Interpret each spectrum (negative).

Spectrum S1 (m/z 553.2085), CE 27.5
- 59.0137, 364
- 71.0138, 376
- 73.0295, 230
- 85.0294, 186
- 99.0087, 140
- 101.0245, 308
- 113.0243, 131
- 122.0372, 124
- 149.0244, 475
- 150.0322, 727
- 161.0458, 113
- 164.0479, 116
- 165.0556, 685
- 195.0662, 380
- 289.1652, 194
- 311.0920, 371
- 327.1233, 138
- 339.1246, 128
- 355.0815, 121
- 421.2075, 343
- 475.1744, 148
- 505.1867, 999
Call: Low-mass fragments fit 101.0245 C4H5O3-, 85.0294 C4H5O2-, 73.0295 C3H5O2-, 71.0138 C3H3O2-, 59.0137 C2H3O2-. No confident formula. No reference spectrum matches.

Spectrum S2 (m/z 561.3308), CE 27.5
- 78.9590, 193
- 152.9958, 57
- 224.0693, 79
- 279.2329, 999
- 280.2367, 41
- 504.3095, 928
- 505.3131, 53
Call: Peaks explained: 504.3095 C25H47NO7P-, 279.2329 C18H31O2-, 224.0693 C7H15NO5P-, 78.9590 O3P-. Best ion formula, uncertain: C27H50N2O8P-.
Chance of each structure for C27H51N2O8P [M-H]-: 0.13 CCCCCC=CCC=CCCCCCCCC(=O)OCC(COP(=O)(O)OCCN(C)C)OC(=O)NC (in silico); 0.87 not listed

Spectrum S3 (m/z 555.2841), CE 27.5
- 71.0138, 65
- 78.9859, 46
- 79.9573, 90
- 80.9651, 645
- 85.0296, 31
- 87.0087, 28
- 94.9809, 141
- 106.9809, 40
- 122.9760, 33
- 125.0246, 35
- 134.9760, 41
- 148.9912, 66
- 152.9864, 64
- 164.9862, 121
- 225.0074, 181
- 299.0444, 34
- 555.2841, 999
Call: Tentatively the lipid SQMG 16:0 (C25H48O11S, [M-H]-).

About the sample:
Source given for the study: Rostellularia procumbens
Mass spectrometer: Q Exactive
Study: Reference metabolome of Rostellularia procumbens, several tissues, redundant spectra removed
